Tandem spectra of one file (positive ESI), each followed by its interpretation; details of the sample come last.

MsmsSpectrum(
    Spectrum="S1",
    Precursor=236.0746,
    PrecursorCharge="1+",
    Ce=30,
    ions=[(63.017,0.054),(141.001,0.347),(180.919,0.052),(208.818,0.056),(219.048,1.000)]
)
Ion formula probably C12H14NO2S+. Retention 12.4 min.
Peak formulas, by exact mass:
- m/z 141.001 C6H5O2S+ loss of C6H9N
- m/z 219.048 C12H11O2S+ loss of NH3

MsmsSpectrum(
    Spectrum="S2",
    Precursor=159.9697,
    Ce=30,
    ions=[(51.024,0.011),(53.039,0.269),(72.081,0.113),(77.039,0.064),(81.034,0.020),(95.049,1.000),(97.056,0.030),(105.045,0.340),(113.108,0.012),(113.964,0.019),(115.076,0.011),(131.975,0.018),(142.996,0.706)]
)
Not annotated. The spectrum may be mixed. Retention 12.4 min.

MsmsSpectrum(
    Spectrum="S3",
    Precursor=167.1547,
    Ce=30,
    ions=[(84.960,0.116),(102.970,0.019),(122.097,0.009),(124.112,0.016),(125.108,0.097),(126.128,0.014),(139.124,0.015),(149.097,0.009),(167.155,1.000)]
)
The ion is C10H19N2+. Retention 12.4 min.
Peak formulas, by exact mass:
- m/z 122.097 C8H12N+ loss of C2H7N
- m/z 124.112 C8H14N+ loss of C2H5N
- m/z 125.108 C7H13N2+ loss of C3H6
- m/z 126.128 C8H16N+ loss of C2H3N
- m/z 139.124 C8H15N2+ loss of C2H4
- m/z 167.155 precursor

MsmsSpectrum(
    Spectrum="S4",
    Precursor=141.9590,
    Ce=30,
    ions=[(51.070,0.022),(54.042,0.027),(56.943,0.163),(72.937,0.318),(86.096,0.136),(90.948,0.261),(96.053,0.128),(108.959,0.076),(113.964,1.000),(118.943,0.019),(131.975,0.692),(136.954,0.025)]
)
Likely inorganic or metal-containing ion. Retention 12.4 min.

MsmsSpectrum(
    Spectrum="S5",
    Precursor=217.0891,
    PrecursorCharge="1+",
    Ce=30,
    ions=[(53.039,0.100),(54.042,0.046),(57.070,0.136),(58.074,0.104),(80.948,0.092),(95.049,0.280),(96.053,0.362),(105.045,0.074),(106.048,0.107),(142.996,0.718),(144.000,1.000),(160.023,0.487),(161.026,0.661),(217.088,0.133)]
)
Neutral losses: C4H8 to 161.026. Small ions: 95.049 C6H7O+, 57.070 C4H9+, 53.039 C4H5+. Retention 12.4 min.

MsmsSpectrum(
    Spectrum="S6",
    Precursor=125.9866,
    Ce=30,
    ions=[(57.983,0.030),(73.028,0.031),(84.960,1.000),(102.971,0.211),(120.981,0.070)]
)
Likely calcium adduct ion: CaC3H4NO2+. Retention 12.4 min.

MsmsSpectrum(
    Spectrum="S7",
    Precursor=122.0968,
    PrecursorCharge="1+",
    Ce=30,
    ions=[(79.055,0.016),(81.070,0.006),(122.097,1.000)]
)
The ion is C8H12N+. A better scan would help confirm this. Retention 12.4 min.
Peak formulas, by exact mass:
- m/z 79.055 C6H7+ loss of C2H5N
- m/z 81.070 C6H9+ loss of C2H3N
- m/z 122.097 precursor

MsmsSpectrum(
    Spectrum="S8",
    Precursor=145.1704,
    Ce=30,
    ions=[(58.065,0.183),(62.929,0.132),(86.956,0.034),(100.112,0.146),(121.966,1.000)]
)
Ion formula probably C8H21N2+. Some main peaks are unassigned, so the spectrum may be mixed. The spectrum may be mixed. Retention 12.5 min.

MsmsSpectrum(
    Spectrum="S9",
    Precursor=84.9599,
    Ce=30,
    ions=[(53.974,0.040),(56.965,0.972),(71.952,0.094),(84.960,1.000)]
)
Likely inorganic or metal-containing ion. A better scan would help confirm this. Retention 12.5 min.

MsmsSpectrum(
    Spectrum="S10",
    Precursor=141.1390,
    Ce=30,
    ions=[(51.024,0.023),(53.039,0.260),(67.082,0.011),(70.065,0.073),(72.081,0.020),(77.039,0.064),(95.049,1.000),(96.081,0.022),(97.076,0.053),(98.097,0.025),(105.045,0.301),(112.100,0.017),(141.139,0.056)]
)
Ion C8H17N2+, likely [M+H]+ of C8H16N2; structure open. Some main peaks are unassigned, so the spectrum may be mixed. The spectrum may be mixed. Retention 12.5 min.

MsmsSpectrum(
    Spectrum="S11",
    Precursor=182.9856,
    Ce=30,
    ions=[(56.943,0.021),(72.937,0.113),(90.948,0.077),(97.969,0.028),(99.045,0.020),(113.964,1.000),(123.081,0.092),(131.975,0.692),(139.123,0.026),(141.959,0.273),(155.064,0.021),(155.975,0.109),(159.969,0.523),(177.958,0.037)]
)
Likely inorganic or metal-containing ion. Retention 12.5 min.

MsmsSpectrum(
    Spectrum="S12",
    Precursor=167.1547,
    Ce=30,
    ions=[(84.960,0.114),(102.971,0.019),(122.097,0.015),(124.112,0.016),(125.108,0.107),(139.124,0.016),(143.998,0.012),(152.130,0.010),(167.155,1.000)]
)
The ion is C10H19N2+. Retention 12.5 min.
Peak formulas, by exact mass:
- m/z 122.097 C8H12N+ loss of C2H7N
- m/z 124.112 C8H14N+ loss of C2H5N
- m/z 125.108 C7H13N2+ loss of C3H6
- m/z 139.124 C8H15N2+ loss of C2H4
- m/z 167.155 precursor

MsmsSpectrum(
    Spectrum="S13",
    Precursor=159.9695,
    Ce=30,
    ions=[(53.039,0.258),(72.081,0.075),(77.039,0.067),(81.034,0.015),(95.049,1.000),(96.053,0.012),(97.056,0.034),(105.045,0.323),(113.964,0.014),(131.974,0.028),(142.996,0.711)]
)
No confident match or formula. Retention 12.5 min.

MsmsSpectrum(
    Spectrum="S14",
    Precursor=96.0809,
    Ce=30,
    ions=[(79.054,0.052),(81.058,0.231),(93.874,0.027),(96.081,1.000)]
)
Ion C6H10N+, likely [M+H]+ of C6H9N; structure open. Retention 12.5 min.
Candidates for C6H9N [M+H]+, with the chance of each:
- 2,5-Dimethyl-1H-pyrrole, Cc1ccc(C)[nH]1, p=0.41
- not listed, p=0.59
Peak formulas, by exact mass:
- m/z 79.054 C6H7+ loss of NH3
- m/z 96.081 precursor

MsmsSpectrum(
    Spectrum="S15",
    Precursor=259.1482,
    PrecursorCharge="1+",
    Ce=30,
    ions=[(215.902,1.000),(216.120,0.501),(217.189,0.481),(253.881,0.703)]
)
Likely inorganic or metal-containing ion. A better scan would help confirm this. Retention 12.5 min.

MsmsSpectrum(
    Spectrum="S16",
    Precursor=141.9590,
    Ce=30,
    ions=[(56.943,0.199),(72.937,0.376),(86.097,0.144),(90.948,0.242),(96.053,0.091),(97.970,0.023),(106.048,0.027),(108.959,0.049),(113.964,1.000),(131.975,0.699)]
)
Likely inorganic or metal-containing ion. Retention 12.5 min.

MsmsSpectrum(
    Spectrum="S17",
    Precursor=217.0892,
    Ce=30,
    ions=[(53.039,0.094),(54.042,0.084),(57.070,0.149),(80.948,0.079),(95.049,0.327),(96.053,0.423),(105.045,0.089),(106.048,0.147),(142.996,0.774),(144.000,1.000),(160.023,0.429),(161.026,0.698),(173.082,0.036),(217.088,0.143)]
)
Likely magnesium adduct ion: MgC4H16N3O4Na+. Retention 12.5 min.

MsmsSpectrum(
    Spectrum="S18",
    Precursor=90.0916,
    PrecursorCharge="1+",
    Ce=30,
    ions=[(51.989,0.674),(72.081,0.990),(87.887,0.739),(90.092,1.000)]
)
Ion C4H12NO+, likely [M+H]+ of C4H11NO; structure open. Retention 12.5 min.

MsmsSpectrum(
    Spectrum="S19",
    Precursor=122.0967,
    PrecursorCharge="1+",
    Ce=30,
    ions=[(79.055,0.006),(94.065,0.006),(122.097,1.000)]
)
The ion is C8H12N+. A better scan would help confirm this. Retention 12.5 min.
Peak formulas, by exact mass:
- m/z 79.055 C6H7+ loss of C2H5N
- m/z 94.065 C6H8N+ loss of C2H4
- m/z 122.097 precursor

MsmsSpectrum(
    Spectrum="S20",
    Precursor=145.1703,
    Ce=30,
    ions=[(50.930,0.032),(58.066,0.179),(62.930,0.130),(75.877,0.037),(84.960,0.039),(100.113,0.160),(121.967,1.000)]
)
Ion formula probably C8H21N2+. Some main peaks are unassigned, so the spectrum may be mixed. The spectrum may be mixed. Retention 12.5 min.

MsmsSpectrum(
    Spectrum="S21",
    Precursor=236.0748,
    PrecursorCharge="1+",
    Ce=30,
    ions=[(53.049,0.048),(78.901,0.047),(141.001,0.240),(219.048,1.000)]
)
Ion formula probably C12H14NO2S+. Retention 12.5 min.
Peak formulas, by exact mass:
- m/z 141.001 C6H5O2S+ loss of C6H9N
- m/z 219.048 C12H11O2S+ loss of NH3

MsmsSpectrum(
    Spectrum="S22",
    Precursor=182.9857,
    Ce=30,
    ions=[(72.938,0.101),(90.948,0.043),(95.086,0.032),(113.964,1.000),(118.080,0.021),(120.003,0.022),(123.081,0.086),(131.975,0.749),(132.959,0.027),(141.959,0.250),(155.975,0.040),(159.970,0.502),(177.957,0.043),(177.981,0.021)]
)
Likely inorganic or metal-containing ion. Retention 12.5 min.

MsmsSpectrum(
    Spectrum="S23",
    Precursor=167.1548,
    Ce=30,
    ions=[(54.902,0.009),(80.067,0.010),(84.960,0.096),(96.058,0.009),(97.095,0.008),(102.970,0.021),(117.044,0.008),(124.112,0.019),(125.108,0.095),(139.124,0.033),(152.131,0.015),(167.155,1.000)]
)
Ion formula probably C10H19N2+. Retention 12.5 min.
Peak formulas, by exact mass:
- m/z 124.112 C8H14N+ loss of C2H5N
- m/z 125.108 C7H13N2+ loss of C3H6
- m/z 139.124 C8H15N2+ loss of C2H4
- m/z 167.155 precursor

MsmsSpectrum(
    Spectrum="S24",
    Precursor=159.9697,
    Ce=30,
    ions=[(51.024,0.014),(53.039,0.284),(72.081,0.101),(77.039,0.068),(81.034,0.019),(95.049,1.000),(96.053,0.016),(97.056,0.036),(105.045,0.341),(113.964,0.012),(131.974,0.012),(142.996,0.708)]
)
No annotation. The spectrum may be mixed. Retention 12.5 min.

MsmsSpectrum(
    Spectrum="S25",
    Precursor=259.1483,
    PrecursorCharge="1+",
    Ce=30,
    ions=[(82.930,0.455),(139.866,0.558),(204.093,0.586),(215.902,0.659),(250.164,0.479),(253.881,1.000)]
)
Likely inorganic or metal-containing ion. A better scan would help confirm this. Retention 12.5 min.

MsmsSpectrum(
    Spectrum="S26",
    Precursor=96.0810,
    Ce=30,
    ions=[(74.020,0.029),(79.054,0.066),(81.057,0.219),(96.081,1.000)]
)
Ion C6H10N+, likely [M+H]+ of C6H9N; structure open. Retention 12.5 min.
Candidates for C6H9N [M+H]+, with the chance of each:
- 2,5-Dimethyl-1H-pyrrole, Cc1ccc(C)[nH]1, p=0.41
- not listed, p=0.59
Peak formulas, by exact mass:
- m/z 79.054 C6H7+ loss of NH3
- m/z 96.081 precursor

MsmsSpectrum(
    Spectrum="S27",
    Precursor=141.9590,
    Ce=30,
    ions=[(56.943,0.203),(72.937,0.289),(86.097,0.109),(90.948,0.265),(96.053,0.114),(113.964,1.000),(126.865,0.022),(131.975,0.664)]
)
Likely inorganic or metal-containing ion. Retention 12.5 min.

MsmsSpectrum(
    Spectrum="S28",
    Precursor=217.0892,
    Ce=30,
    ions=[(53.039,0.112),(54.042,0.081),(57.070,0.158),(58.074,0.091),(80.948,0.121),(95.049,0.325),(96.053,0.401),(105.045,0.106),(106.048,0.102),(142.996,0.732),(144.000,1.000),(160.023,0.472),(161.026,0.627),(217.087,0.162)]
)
Neutral losses: C4H8 to 161.026. Small ions: 95.049 C6H7O+, 57.070 C4H9+, 53.039 C4H5+. Retention 12.5 min.

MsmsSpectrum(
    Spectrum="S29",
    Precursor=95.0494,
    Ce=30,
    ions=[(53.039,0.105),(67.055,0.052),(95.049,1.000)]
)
Ion C6H7O+, likely [M+H]+ of C6H6O; structure open. Retention 12.5 min.
Candidates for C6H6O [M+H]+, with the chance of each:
- Phenol, Oc1ccccc1, p=0.41
- bicyclo[2.2.0]hex-5-en-2-one, O=C1CC2C=CC12, p=0.04
- not listed, p=0.55
Peak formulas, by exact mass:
- m/z 53.039 C4H5+ loss of C2H2O
- m/z 67.055 C5H7+ loss of CO
- m/z 95.049 precursor

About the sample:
Instrument: Thermo Q Exactive Plus Orbitrap
Run type: pooled QC
Method: HILIC, positive mode
Sample: material: Jejunum
Study: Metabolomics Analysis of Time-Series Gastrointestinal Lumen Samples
